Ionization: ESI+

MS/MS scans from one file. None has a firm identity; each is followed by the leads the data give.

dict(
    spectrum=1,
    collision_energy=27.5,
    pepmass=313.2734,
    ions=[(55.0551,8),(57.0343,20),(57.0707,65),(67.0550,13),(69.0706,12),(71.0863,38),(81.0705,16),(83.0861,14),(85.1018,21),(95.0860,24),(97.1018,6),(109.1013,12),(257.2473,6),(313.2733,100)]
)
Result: Likely the lipid MG 16:0 (C19H38O4, [M+H-H2O]+).
Peak assignments: 313.2733 = precursor | 257.2473 = C16H33O2+ | 109.1013 = C8H13+ | 97.1018 = C7H13+ | 95.0860 = C7H11+ | 85.1018 = C6H13+ | 83.0861 = C6H11+ | 81.0705 = C6H9+ | 71.0863 = C5H11+ | 69.0706 = C5H9+ | 67.0550 = C5H7+ | 57.0707 = C4H9+ | 57.0343 = C3H5O+ | 55.0551 = C4H7+

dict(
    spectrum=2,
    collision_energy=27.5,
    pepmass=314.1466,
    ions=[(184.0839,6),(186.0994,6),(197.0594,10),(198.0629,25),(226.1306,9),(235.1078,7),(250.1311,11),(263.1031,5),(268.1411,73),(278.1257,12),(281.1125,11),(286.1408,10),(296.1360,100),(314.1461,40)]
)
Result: Losses from the precursor: H2O to 296.1360, 2 H2O to 278.1257, CH2O2 to 268.1411, CH2O2 + H2O to 250.1311.

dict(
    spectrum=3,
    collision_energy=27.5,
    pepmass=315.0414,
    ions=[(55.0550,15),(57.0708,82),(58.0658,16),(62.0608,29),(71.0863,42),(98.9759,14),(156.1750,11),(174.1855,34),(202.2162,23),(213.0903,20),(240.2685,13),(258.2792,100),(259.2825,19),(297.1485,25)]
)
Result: No confident match or formula.

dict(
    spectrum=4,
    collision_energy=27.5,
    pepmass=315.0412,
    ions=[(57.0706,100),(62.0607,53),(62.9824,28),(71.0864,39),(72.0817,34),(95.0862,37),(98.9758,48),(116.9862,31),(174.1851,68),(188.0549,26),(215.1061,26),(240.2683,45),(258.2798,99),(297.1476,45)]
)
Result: Small ions: 95.0862 C7H11+.

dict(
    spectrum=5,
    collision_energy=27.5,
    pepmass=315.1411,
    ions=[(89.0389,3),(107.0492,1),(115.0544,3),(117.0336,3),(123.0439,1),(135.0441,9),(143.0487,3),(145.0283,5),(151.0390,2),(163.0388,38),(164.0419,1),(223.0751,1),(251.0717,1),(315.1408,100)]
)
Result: Small ions: 115.0544 C9H7+, 89.0389 C7H5+. Tentative formulas, best first: C13H24NaO7+ (67% of fragment height).

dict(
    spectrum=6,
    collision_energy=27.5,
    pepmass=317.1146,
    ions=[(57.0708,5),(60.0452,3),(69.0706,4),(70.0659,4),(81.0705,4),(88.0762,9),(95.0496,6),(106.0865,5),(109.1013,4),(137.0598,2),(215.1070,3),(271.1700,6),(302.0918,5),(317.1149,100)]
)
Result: Small ions: 109.1013 C8H13+, 106.0865 C4H12NO2+, 95.0496 C6H7O+, 88.0762 C4H10NO+, 81.0705 C6H9+.

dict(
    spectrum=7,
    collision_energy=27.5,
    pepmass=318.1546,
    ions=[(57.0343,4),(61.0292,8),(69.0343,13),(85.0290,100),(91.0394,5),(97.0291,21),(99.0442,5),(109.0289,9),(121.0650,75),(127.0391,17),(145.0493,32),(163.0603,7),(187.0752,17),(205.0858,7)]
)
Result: Tentatively Salidroside, OCC1OC(OCCc2ccc(O)cc2)C(O)C(O)C1O or a related isomer (C14H20O7, [M+NH4]+). Class: Organooxygen compounds.
Peak assignments: 205.0858 = C12H13O3+ | 187.0752 = C12H11O2+ | 163.0603 = C6H11O5+ | 145.0493 = C6H9O4+ | 127.0391 = C6H7O3+ | 121.0650 = C8H9O+ | 109.0289 = C6H5O2+ | 99.0442 = C5H7O2+ | 97.0291 = C5H5O2+ | 91.0394 = C3H7O3+ | 85.0290 = C4H5O2+ | 69.0343 = C4H5O+ | 61.0292 = C2H5O2+ | 57.0343 = C3H5O+
Possible structures for C14H20O7 [M+NH4]+ (probability): Salidroside, OCC1OC(OCCc2ccc(O)cc2)C(O)C(O)C1O: 0.68 | OCCc1ccc(OC2OC(CO)C(O)C(O)C2O)cc1: 0.09 | other: 0.23

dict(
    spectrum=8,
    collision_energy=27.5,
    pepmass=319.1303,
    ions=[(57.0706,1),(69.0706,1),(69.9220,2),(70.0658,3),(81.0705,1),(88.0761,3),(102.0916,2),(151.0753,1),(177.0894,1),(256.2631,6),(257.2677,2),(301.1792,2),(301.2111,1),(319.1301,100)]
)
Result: Small ions: 102.0916 C5H12NO+, 88.0761 C4H10NO+.

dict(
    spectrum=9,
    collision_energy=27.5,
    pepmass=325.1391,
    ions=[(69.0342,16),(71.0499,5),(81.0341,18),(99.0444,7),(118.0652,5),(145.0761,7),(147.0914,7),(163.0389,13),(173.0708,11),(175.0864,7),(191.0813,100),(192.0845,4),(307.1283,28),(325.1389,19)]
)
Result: Likely Quinoxalinedione + 2Methyl +, Cc1cc2[nH]c(=O)c(=O)n(CC(O)C(O)C(O)CO)c2cc1C (C15H20N2O6, [M+H]+). Class: Diazanaphthalenes.
Peak assignments: 325.1389 = precursor | 307.1283 = C15H19N2O5+ | 191.0813 = C10H11N2O2+ | 175.0864 = C10H11N2O+ | 173.0708 = C10H9N2O+ | 163.0389 = C9H7O3+ | 147.0914 = C9H11N2+ | 145.0761 = C9H9N2+ | 118.0652 = C8H8N+ | 99.0444 = C5H7O2+ | 81.0341 = C5H5O+ | 71.0499 = C4H7O+ | 69.0342 = C4H5O+
Possible structures for C15H20N2O6 [M+H]+ (probability): Quinoxalinedione + 2Methyl +, Cc1cc2[nH]c(=O)c(=O)n(CC(O)C(O)C(O)CO)c2cc1C: 0.82 | other: 0.18

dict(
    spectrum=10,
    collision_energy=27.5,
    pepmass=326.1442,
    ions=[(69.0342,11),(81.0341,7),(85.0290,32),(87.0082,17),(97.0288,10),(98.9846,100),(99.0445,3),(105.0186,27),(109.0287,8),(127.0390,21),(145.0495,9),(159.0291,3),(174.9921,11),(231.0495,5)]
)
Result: Likely formula C12H20O9 ([M+NH4]+, ion C12H24NO9+). Much of the strong signal is not assigned to this ion.

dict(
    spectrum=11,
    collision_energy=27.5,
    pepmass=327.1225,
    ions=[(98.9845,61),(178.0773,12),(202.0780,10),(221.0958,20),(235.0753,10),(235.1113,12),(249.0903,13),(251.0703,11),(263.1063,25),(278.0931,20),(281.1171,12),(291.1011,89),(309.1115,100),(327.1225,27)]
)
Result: Likely formula C19H18O5 ([M+H]+, ion C19H19O5+).
Peak assignments: 327.1225 = precursor | 309.1115 = C19H17O4+ | 291.1011 = C19H15O3+ | 281.1171 = C18H17O3+ | 263.1063 = C18H15O2+ | 251.0703 = C16H11O3+ | 235.1113 = C17H15O+ | 235.0753 = C16H11O2+ | 221.0958 = C16H13O+ | 178.0773 = C14H10+•

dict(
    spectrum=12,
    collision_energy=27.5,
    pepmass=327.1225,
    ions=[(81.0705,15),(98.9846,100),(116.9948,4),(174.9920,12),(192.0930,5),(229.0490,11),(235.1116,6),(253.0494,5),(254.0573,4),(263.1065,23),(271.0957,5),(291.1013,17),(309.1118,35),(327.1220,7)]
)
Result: Likely formula C19H18O5 ([M+H]+, ion C19H19O5+).

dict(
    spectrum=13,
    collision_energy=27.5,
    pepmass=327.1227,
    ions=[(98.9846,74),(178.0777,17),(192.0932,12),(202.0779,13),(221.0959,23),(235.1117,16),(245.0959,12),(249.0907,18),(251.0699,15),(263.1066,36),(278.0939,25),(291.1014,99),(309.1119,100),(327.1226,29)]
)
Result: Likely formula C19H18O5 ([M+H]+, ion C19H19O5+).
Peak assignments: 327.1226 = precursor | 309.1119 = C19H17O4+ | 291.1014 = C19H15O3+ | 278.0939 = C18H14O3+• | 263.1066 = C18H15O2+ | 251.0699 = C16H11O3+ | 249.0907 = C17H13O2+ | 245.0959 = C18H13O+ | 235.1117 = C17H15O+ | 221.0959 = C16H13O+ | 202.0779 = C16H10+• | 192.0932 = C15H12+• | 178.0777 = C14H10+•

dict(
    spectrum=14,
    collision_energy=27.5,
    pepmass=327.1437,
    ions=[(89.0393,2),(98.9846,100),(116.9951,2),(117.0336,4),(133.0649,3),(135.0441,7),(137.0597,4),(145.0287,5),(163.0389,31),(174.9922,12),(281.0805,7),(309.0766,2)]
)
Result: Tentative composition C16H23O7+. This spectrum alone may not be enough to confirm it. Much of the strong signal is not assigned to this ion.

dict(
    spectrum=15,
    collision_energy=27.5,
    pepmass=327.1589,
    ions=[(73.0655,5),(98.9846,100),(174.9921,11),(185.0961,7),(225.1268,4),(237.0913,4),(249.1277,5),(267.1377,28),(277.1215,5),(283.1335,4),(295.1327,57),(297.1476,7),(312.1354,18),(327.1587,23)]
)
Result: Likely formula C20H22O4 ([M+H]+, ion C20H23O4+).

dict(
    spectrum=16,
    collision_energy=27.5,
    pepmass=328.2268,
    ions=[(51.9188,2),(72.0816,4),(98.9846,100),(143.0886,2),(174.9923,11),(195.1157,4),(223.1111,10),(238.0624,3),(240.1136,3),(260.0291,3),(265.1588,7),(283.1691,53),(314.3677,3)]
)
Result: Tentative composition C21H30NO2+. Much of the strong signal is not assigned to this ion.

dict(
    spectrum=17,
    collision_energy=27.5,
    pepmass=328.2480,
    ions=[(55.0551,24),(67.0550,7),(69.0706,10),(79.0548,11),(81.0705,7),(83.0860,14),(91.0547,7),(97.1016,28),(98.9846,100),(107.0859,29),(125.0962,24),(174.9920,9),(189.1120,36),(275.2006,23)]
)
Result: The ion is C18H34NO4+.
Peak assignments: 275.2006 = C18H27O2+ | 189.1120 = C9H17O4+ | 125.0962 = C8H13O+ | 107.0859 = C8H11+ | 97.1016 = C7H13+ | 91.0547 = C7H7+ | 83.0860 = C6H11+ | 81.0705 = C6H9+ | 79.0548 = C6H7+ | 69.0706 = C5H9+ | 67.0550 = C5H7+ | 55.0551 = C4H7+

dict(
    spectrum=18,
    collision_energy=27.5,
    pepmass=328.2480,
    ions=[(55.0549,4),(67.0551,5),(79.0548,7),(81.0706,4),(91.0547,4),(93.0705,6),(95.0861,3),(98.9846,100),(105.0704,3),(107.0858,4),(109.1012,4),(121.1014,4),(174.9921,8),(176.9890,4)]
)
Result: Likely formula C18H30O4 ([M+NH4]+, ion C18H34NO4+). Much of the strong signal is not assigned to this ion.

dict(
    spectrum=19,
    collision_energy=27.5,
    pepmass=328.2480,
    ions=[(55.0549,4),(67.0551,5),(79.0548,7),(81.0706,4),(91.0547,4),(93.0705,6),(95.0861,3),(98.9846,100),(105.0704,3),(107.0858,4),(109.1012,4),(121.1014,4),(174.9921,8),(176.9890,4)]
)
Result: Likely formula C18H30O4 ([M+NH4]+, ion C18H34NO4+). Much of the strong signal is not assigned to this ion.

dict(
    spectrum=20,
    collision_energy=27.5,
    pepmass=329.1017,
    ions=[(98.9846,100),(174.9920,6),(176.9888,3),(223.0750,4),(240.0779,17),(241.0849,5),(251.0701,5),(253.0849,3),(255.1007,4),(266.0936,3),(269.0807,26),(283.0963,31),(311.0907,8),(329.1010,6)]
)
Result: Likely formula C18H16O6 ([M+H]+, ion C18H17O6+). Much of the strong signal is not assigned to this ion.

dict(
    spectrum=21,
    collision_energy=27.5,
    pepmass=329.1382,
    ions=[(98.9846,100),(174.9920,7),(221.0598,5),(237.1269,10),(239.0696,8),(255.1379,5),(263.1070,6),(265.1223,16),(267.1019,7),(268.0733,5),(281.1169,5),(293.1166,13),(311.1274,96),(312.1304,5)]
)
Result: Likely formula C19H20O5 ([M+H]+, ion C19H21O5+).
Peak assignments: 311.1274 = C19H19O4+ | 281.1169 = C18H17O3+ | 267.1019 = C17H15O3+ | 265.1223 = C18H17O2+ | 263.1070 = C18H15O2+ | 255.1379 = C17H19O2+ | 237.1269 = C17H17O+

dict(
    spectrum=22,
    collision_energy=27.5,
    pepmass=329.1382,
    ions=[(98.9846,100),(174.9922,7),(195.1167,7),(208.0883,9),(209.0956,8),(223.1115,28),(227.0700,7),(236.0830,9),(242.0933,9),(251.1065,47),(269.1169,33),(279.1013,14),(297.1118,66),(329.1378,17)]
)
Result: Likely formula C19H20O5 ([M+H]+, ion C19H21O5+).
Peak assignments: 329.1378 = precursor | 297.1118 = C18H17O4+ | 279.1013 = C18H15O3+ | 269.1169 = C17H17O3+ | 251.1065 = C17H15O2+ | 227.0700 = C14H11O3+ | 223.1115 = C16H15O+ | 209.0956 = C15H13O+ | 195.1167 = C15H15+

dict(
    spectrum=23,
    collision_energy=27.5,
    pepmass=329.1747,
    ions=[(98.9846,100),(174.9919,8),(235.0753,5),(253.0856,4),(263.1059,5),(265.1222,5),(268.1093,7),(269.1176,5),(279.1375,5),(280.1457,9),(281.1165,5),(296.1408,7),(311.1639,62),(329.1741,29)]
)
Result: Likely formula C20H24O4 ([M+H]+, ion C20H25O4+). Much of the strong signal is not assigned to this ion.

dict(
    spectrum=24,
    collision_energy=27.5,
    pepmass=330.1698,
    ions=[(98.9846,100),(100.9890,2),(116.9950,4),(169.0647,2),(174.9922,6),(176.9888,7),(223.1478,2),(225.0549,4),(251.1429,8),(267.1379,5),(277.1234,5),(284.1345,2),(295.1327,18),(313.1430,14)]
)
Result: Likely formula C19H20O4 ([M+NH4]+, ion C19H24NO4+). Much of the strong signal is not assigned to this ion.

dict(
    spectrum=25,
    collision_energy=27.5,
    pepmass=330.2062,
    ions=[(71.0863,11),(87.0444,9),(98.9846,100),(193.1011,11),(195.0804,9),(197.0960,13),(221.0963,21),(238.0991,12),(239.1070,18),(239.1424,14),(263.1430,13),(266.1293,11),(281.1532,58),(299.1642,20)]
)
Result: Likely formula C20H24O3 ([M+NH4]+, ion C20H28NO3+). Much of the strong signal is not assigned to this ion.

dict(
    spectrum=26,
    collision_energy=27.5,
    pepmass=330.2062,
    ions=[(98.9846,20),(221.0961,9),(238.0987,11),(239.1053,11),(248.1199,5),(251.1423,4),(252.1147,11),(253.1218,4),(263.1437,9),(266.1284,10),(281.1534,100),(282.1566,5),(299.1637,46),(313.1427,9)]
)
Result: Tentative composition C20H28NO3+.
Peak assignments: 299.1637 = C19H23O3+ | 281.1534 = C19H21O2+ | 263.1437 = C19H19O+ | 253.1218 = C17H17O2+ | 252.1147 = C17H16O2+•

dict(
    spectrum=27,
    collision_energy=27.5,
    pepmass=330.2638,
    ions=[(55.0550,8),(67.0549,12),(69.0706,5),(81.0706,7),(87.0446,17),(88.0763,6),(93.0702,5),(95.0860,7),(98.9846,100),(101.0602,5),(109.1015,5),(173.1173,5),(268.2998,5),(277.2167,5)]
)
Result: Likely formula C18H32O4 ([M+NH4]+, ion C18H36NO4+). Much of the strong signal is not assigned to this ion.

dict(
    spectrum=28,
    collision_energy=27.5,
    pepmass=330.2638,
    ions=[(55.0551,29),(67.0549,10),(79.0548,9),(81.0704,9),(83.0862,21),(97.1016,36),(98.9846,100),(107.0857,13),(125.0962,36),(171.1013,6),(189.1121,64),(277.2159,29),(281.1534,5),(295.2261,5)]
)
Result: Likely formula C18H32O4 ([M+NH4]+, ion C18H36NO4+).
Peak assignments: 277.2159 = C18H29O2+ | 189.1121 = C9H17O4+ | 171.1013 = C9H15O3+ | 125.0962 = C8H13O+ | 107.0857 = C8H11+ | 97.1016 = C7H13+ | 83.0862 = C6H11+ | 81.0704 = C6H9+ | 79.0548 = C6H7+ | 67.0549 = C5H7+ | 55.0551 = C4H7+

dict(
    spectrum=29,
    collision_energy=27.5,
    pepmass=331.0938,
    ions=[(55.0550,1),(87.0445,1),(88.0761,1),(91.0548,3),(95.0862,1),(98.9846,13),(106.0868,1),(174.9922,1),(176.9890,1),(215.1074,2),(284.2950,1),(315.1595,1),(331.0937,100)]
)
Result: Small ions: 95.0862 C7H11+, 91.0548 C7H7+, 88.0761 C4H10NO+, 87.0445 C4H7O2+.
